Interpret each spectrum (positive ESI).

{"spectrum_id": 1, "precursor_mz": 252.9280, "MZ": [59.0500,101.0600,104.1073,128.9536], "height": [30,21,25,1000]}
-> Likely inorganic or metal-containing ion. Confidence 0.80. Elutes at 1195 s. Energy setting: 35.

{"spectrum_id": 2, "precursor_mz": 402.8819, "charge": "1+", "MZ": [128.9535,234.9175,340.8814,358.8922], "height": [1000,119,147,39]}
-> Likely inorganic or metal-containing ion. Confidence 0.80. Elutes at 1209 s. Energy setting: 35.

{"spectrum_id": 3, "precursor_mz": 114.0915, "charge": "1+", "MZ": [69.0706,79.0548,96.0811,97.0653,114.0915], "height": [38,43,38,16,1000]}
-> Likely Caprolactam, OC1=NCCCCC1 (C6H11NO, [M+H]+). Confidence 0.72. Elutes at 1207 s. Energy setting: 35.
Candidates for C6H11NO [M+H]+, with the chance of each: Caprolactam, OC1=NCCCCC1 (72%); other (28%)
Peak formulas, by exact mass: 69.0706: C5H9+ (loss of CH3NO); 79.0548: C6H7+ (loss of H2O + NH3); 96.0811: C6H10N+ (loss of H2O); 97.0653: C6H9O+ (loss of NH3); 114.0915: C6H12NO+ (precursor)

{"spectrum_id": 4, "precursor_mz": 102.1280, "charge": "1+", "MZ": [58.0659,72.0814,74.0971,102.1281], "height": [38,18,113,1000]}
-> Likely Triethylamine, CCN(CC)CC (C6H15N, [M+H]+). Confidence 0.77. Elutes at 1205 s. Energy setting: 35.
Candidates for C6H15N [M+H]+, with the chance of each: Triethylamine, CCN(CC)CC (77%); other (23%)
Peak formulas, by exact mass: 58.0659: C3H8N+ (loss of C3H8); 72.0814: C4H10N+ (loss of C2H6); 74.0971: C4H12N+ (loss of C2H4); 102.1281: C6H16N+ (precursor)

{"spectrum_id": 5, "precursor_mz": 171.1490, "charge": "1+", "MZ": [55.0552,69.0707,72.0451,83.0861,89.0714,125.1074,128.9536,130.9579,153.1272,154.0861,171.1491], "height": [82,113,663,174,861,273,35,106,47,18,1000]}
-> Likely formula C9H18N2O ([M+H]+, ion C9H19N2O+). Confidence 0.87. Elutes at 1192 s. Energy setting: 35.
Candidates for C9H18N2O [M+H]+, with the chance of each: 3-Cyclohexyl-1,1-dimethylurea, CN(C)C(=O)NC1CCCCC1 (27%); other (73%)
Peak formulas, by exact mass: 55.0552: C4H7+; 69.0707: C5H9+; 72.0451: C3H6NO+ (loss of C6H13N); 83.0861: C6H11+ (loss of C3H8N2O); 89.0714: C3H9N2O+ (loss of C6H10); 125.1074: C7H13N2+ (loss of C2H6O); 171.1491: C9H19N2O+ (precursor)

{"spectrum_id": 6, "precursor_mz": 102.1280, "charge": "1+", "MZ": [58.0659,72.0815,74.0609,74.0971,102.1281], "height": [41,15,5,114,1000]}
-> Likely Triethylamine, CCN(CC)CC (C6H15N, [M+H]+). Likely class: Organonitrogen compounds. Confidence 0.77. Elutes at 1196 s. Energy setting: 35.
Candidates for C6H15N [M+H]+, with the chance of each: Triethylamine, CCN(CC)CC (77%); other (23%)
Peak formulas, by exact mass: 58.0659: C3H8N+ (loss of C3H8); 72.0815: C4H10N+ (loss of C2H6); 74.0971: C4H12N+ (loss of C2H4); 102.1281: C6H16N+ (precursor)

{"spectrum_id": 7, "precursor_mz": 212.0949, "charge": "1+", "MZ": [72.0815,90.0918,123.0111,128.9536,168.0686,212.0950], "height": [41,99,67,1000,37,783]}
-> Ion formula C7H18NO4S+; adduct and structure open. Some main peaks are unassigned, so the spectrum may be mixed. Elutes at 1198 s. Energy setting: 35.

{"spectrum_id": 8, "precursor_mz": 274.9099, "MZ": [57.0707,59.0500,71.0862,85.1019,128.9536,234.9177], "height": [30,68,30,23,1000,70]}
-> Likely inorganic or metal-containing ion. Confidence 0.80. Elutes at 1198 s. Energy setting: 35.

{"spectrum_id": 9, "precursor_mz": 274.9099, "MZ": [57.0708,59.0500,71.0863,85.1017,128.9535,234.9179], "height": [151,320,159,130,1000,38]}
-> Likely inorganic or metal-containing ion. This scan alone may not settle the call. Confidence 0.78. The spectrum may be mixed. Elutes at 1189 s. Energy setting: 35.

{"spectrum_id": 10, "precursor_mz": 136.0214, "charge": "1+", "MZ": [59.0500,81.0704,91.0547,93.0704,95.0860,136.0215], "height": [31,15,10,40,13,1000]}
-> No formula scored well. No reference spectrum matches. Elutes at 1193 s. Energy setting: 35.

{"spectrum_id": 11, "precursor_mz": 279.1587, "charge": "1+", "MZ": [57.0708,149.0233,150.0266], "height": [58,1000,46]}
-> [M+H]+ of C16H22O4; a weak lead is Dibutyl phthalate, CCCCOC(=O)c1ccccc1C(=O)OCCCC or something close to it. Likely class: Benzene and substituted derivatives. Confidence 0.55. Elutes at 1199 s. Energy setting: 35.
Candidates for C16H22O4 [M+H]+, with the chance of each: Dibutyl phthalate, CCCCOC(=O)c1ccccc1C(=O)OCCCC (55%); Diisobutyl phthalate, CC(C)COC(=O)c1ccccc1C(=O)OCC(C)C (11%); other (34%)
Peak formulas, by exact mass: 57.0708: C4H9+; 149.0233: C8H5O3+

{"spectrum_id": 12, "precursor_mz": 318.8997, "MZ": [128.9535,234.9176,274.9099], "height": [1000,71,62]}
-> Likely inorganic or metal-containing ion. This scan alone may not settle the call. Confidence 0.78. Elutes at 1211 s. Energy setting: 35.

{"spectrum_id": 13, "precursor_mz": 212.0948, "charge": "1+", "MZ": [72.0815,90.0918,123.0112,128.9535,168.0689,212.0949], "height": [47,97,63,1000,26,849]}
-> Ion formula C7H18NO4S+; adduct and structure open. Some main peaks are unassigned, so the spectrum may be mixed. Elutes at 1207 s. Energy setting: 35.

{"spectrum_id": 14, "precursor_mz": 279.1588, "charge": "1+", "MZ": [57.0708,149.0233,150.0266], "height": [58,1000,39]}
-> Likely formula C16H22O4 ([M+H]+, ion C16H23O4+). Likely class: Benzene and substituted derivatives. Confidence 1.00. Elutes at 1189 s. Energy setting: 35.
Candidates for C16H22O4 [M+H]+, with the chance of each: Dibutyl phthalate, CCCCOC(=O)c1ccccc1C(=O)OCCCC (30%); Diisobutyl phthalate, CC(C)COC(=O)c1ccccc1C(=O)OCC(C)C (9%); other (61%)
Peak formulas, by exact mass: 57.0708: C4H9+; 149.0233: C8H5O3+

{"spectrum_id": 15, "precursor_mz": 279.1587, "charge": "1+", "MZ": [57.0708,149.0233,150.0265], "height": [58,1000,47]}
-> [M+H]+ of C16H22O4; a weak lead is Dibutyl phthalate, CCCCOC(=O)c1ccccc1C(=O)OCCCC or something close to it. Likely class: Benzene and substituted derivatives. Confidence 0.55. Elutes at 1208 s. Energy setting: 35.
Candidates for C16H22O4 [M+H]+, with the chance of each: Dibutyl phthalate, CCCCOC(=O)c1ccccc1C(=O)OCCCC (55%); Diisobutyl phthalate, CC(C)COC(=O)c1ccccc1C(=O)OCC(C)C (11%); other (34%)
Peak formulas, by exact mass: 57.0708: C4H9+; 149.0233: C8H5O3+

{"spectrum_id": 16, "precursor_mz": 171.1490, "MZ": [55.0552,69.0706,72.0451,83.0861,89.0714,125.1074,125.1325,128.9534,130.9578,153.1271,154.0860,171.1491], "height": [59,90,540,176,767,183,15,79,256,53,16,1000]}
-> [M+H]+ of C9H18N2O; a weak lead is 3-Cyclohexyl-1,1-dimethylurea, CN(C)C(=O)NC1CCCCC1 or something close to it. Confidence 0.55. Elutes at 1202 s. Energy setting: 35.
Candidates for C9H18N2O [M+H]+, with the chance of each: 3-Cyclohexyl-1,1-dimethylurea, CN(C)C(=O)NC1CCCCC1 (32%); other (68%)
Peak formulas, by exact mass: 55.0552: C4H7+; 69.0706: C5H9+; 72.0451: C3H6NO+ (loss of C6H13N); 83.0861: C6H11+ (loss of C3H8N2O); 89.0714: C3H9N2O+ (loss of C6H10); 125.1074: C7H13N2+ (loss of C2H6O); 171.1491: C9H19N2O+ (precursor)

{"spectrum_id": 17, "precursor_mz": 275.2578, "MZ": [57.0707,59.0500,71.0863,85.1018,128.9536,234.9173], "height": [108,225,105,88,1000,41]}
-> Ion formula C16H35O3+; adduct and structure open. This scan alone may not settle the call. Some main peaks are unassigned, so the spectrum may be mixed. The spectrum may be mixed. Elutes at 1191 s. Energy setting: 35.

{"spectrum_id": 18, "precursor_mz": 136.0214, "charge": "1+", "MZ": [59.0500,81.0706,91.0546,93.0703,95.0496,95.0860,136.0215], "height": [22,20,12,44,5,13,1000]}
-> No formula scored well. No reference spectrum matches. Elutes at 1208 s. Energy setting: 35.

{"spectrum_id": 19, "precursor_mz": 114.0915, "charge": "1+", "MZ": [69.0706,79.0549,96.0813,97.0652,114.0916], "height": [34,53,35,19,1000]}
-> Likely Caprolactam, OC1=NCCCCC1 (C6H11NO, [M+H]+). Confidence 0.72. Elutes at 1197 s. Energy setting: 35.
Candidates for C6H11NO [M+H]+, with the chance of each: Caprolactam, OC1=NCCCCC1 (72%); other (28%)
Peak formulas, by exact mass: 69.0706: C5H9+ (loss of CH3NO); 79.0549: C6H7+ (loss of H2O + NH3); 96.0813: C6H10N+ (loss of H2O); 97.0652: C6H9O+ (loss of NH3); 114.0916: C6H12NO+ (precursor)

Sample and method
Listed for the study as a whole: Human (Intestinal bacteria), Mouse (Intestinal bacteria), Bacteroides (B.fragilis and B.thetaiotaomicron)
Acquired on: Thermo Q-Exactive HF
Method: HILIC-HRMS
Material: microbial cells
Time: 24 h
Treatment: 13C-labelled inulin tracer
Run details: sample source: Human feces
Project: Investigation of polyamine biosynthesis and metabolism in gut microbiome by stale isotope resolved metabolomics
